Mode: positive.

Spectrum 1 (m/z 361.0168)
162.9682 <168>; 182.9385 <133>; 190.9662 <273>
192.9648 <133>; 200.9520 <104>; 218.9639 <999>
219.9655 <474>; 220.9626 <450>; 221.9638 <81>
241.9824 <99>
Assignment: Likely inorganic or metal-containing ion. (p = 0.80). Retention 0.2 min.

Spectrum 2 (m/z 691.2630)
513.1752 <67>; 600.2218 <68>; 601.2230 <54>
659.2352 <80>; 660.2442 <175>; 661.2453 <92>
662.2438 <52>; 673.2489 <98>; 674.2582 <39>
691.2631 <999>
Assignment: Mass differences fit CH4O to 659.2352. Retention 2.9 min.

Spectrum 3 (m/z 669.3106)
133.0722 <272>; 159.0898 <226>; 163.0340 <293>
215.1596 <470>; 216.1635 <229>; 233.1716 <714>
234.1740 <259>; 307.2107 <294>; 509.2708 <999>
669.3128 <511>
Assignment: Best ion formula, uncertain: C31H50NaO14+. A better scan would help confirm this. Much of the strong signal is not assigned to this ion. Retention 3.0 min.

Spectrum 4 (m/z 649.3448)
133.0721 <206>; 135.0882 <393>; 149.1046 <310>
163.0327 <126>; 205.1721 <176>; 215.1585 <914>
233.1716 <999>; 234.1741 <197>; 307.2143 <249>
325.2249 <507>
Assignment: No confident match or formula. Retention 3.0 min.

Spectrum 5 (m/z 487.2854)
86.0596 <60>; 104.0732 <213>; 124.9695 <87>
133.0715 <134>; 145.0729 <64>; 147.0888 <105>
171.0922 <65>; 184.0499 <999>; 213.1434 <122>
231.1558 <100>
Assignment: Low-mass fragments fit 171.0922 C11H11N2+, 86.0596 C4H8NO+. Retention 3.1 min.

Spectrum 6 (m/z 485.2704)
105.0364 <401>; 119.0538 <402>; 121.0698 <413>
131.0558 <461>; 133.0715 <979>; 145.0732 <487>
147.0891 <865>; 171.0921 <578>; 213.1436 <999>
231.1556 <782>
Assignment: Low-mass fragments fit 171.0921 C11H11N2+. Retention 3.1 min.

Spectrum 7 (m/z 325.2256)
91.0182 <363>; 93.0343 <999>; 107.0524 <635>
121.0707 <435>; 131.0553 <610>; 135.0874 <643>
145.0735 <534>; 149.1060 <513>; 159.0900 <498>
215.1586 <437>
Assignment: Unknown. Retention 3.2 min.

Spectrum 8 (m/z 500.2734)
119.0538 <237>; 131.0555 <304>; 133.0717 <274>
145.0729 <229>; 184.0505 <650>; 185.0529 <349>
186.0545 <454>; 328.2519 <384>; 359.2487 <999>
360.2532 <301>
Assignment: No confident match or formula. Retention 3.2 min.

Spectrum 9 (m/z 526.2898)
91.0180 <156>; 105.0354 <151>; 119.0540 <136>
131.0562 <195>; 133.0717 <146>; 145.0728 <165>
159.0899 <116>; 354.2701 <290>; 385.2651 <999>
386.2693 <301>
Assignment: Unknown. Retention 3.3 min.

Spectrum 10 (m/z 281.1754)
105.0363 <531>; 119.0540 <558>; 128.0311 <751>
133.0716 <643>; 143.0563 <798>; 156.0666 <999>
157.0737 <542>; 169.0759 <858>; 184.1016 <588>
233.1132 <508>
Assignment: Unknown. Retention 3.4 min.

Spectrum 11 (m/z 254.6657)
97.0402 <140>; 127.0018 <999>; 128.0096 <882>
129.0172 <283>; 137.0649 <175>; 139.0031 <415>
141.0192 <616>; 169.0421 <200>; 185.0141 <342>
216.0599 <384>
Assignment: Unassigned. Retention 3.4 min.

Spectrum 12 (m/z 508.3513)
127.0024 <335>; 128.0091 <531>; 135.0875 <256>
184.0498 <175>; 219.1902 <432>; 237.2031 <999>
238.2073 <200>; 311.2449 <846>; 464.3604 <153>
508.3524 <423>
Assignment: Mass differences fit CO2 to 464.3604. Low-mass fragments fit 127.0024 C5H3O4+. Retention 3.4 min.

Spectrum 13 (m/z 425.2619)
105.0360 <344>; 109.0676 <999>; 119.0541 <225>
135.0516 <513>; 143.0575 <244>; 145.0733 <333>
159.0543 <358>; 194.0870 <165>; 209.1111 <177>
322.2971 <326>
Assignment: Unassigned. Retention 3.4 min.

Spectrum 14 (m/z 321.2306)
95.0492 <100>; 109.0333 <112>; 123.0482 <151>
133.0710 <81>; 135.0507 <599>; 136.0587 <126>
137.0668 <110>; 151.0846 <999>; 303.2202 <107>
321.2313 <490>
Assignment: Mass differences fit H2O to 303.2202. Low-mass fragments fit 95.0492 C6H7O+. Retention 3.5 min.

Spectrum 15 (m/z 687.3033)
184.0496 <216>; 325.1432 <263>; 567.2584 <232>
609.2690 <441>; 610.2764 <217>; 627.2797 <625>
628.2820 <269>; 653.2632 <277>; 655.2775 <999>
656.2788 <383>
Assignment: Best ion formula, uncertain: C37H43N4O9+. (p = 0.65). Retention 3.5 min.
Peak formulas, by exact mass: 325.1432 = C20H21O4+; 609.2690 = C35H37N4O6+; 610.2764 = C32H40N3O9+; 627.2797 = C35H39N4O7+; 655.2775 = C36H39N4O8+

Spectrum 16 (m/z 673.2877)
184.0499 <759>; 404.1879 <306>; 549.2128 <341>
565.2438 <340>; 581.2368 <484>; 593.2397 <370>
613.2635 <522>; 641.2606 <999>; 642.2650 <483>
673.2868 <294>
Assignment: Ion C36H41N4O9+, likely [M+H]+ of C36H40N4O9; structure open. (p = 0.79). Retention 3.5 min.
Peak formulas, by exact mass: 404.1879 = C28H24N2O+•; 549.2128 = C31H33O9+; 581.2368 = C30H35N3O9+•; 593.2397 = C34H33N4O6+; 641.2606 = C35H37N4O8+; 673.2868 = precursor

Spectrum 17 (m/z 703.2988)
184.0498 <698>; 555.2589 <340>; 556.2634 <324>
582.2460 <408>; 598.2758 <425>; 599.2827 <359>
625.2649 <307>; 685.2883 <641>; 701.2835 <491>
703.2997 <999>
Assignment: Ion C37H43N4O10+, likely [M+H]+ of C37H42N4O10; structure open. (p = 0.71). Retention 3.7 min.
Peak formulas, by exact mass: 598.2758 = C31H40N3O9+; 625.2649 = C35H37N4O7+; 685.2883 = C37H41N4O9+; 703.2997 = precursor
Candidates for C37H42N4O10 [M+H]+, with the chance of each: CCC1c2cc3[nH]c(c(C(=O)C(=O)OC)c4nc(cc5[nH]c(cc(n2)C1C)c(C(C)=O)c5C)C(C)(O)C4(O)CCC(=O)OC)c(C(=O)OC)c3C (0.12); CCC1(O)c2cc3[nH]c(c(C(=O)C(=O)OC)c4nc(cc5[nH]c(cc(n2)C1(C)O)c(C(C)=O)c5C)C(C)C4CCC(=O)OC)c(C(=O)OC)c3C (0.08); none of these (0.80)

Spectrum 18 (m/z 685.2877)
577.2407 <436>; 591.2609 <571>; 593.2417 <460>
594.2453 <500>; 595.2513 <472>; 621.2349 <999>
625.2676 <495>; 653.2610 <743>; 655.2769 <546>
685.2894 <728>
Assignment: Ion C37H41N4O9+, likely [M+H]+ of C37H40N4O9; structure open. A better scan would help confirm this. (p = 0.72). Retention 3.8 min.
Peak formulas, by exact mass: 577.2407 = C31H35N3O8+•; 593.2417 = C36H35NO7+•; 594.2453 = C31H36N3O9+; 595.2513 = C31H37N3O9+•; 621.2349 = C35H33N4O7+; 653.2610 = C36H37N4O8+; 655.2769 = C36H39N4O8+; 685.2894 = precursor

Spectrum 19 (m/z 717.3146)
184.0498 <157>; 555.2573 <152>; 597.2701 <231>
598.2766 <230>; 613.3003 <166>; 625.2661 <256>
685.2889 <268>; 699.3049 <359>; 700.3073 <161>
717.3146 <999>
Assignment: Formula candidates: C38H45N4O10+ 0.30. Mass differences fit CH4O to 685.2889. Retention 3.9 min.

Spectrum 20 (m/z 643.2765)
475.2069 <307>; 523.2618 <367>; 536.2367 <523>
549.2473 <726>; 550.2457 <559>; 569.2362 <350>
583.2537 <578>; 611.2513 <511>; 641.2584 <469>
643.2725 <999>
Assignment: Mass differences fit C2H4O2 to 583.2537. Retention 3.9 min.

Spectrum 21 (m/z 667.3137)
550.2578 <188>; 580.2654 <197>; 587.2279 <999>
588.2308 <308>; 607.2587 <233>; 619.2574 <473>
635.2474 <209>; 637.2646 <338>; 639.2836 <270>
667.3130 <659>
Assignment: Best ion formula, uncertain: C38H43N4O7+. A better scan would help confirm this. (p = 0.77). Retention 3.9 min.
Peak formulas, by exact mass: 550.2578 = C35H36NO5+; 587.2279 = C35H31N4O5+; 637.2646 = C36H37N4O7+; 667.3130 = precursor

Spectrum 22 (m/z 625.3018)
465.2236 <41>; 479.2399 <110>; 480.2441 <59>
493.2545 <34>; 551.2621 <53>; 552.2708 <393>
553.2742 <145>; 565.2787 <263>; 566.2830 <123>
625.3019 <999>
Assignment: Best ion formula, uncertain: C36H41N4O6+. A better scan would help confirm this. Retention 3.9 min.

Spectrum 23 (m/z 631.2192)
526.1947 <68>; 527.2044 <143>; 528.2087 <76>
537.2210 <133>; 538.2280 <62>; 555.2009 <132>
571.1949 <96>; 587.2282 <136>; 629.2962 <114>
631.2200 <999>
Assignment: Ion C36H31N4O7+, likely [M+H]+ of C36H30N4O7; structure open. Retention 3.9 min.

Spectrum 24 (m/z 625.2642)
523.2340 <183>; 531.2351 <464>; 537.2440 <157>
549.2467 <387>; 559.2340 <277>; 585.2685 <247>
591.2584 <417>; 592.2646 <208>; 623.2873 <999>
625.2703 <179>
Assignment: Best ion formula, uncertain: C35H37N4O7+. A better scan would help confirm this. Retention 4.0 min.

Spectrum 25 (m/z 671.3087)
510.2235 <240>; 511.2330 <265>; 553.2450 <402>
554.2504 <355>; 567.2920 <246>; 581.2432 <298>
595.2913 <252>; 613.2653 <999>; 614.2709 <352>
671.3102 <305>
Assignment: Best ion formula, uncertain: C37H43N4O8+. A better scan would help confirm this. (p = 0.80). Retention 4.0 min.
Peak formulas, by exact mass: 510.2235 = C27H32N3O7+; 553.2450 = C32H33N4O5+; 554.2504 = C29H36N3O8+; 595.2913 = C35H39N4O5+; 613.2653 = C34H37N4O7+; 671.3102 = precursor

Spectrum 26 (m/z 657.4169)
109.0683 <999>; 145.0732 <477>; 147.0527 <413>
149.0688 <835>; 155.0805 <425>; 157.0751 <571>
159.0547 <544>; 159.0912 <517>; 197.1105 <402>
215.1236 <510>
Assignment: Low-mass fragments fit 159.0912 C10H11N2+. Possible markers: 159.0912 (tryptophan immonium). Retention 4.0 min.

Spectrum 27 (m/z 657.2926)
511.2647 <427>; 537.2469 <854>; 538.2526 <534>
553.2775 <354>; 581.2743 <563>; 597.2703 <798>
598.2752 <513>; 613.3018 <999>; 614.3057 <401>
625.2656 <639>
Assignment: Best ion formula, uncertain: C36H41N4O8+. This ion alone may not settle the call. (p = 0.56). Retention 4.1 min.
Peak formulas, by exact mass: 581.2743 = C34H37N4O5+; 597.2703 = C34H37N4O6+; 613.3018 = C35H41N4O6+; 625.2656 = C35H37N4O7+

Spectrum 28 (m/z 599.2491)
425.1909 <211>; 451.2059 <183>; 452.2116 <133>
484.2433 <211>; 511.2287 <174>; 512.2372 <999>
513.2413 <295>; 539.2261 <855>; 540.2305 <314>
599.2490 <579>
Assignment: Mass differences fit C2H4O2 to 539.2261. Retention 4.1 min.

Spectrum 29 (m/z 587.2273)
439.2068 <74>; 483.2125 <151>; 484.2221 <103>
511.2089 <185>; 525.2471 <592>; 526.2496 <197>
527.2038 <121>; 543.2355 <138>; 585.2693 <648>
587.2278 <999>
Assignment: Mass differences fit CO2 to 543.2355, C2H4O2 to 527.2038. Retention 4.1 min.

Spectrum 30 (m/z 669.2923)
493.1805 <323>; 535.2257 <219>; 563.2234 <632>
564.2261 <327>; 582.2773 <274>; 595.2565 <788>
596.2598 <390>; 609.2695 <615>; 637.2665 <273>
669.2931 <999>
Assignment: Mass differences fit CH4O to 637.2665, C2H4O2 to 609.2695. Retention 4.1 min.

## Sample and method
Organism: Pseudo-nitzschia multistriata
MS platform: impact HD
Preparation in this study: Cells dried and extracted with methanol; supernatants extracted by C18 solid phase extraction and eluted with methanol. UPLC Kinetex C18 column, Bruker Maxis Impact Q-TOF, ESI positive mode.
Study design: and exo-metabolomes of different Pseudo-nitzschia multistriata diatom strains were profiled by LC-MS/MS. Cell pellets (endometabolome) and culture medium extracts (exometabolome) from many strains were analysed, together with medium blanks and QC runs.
Material: cells (endometabolome)
Title: Pseudo-nitzschia multistriata
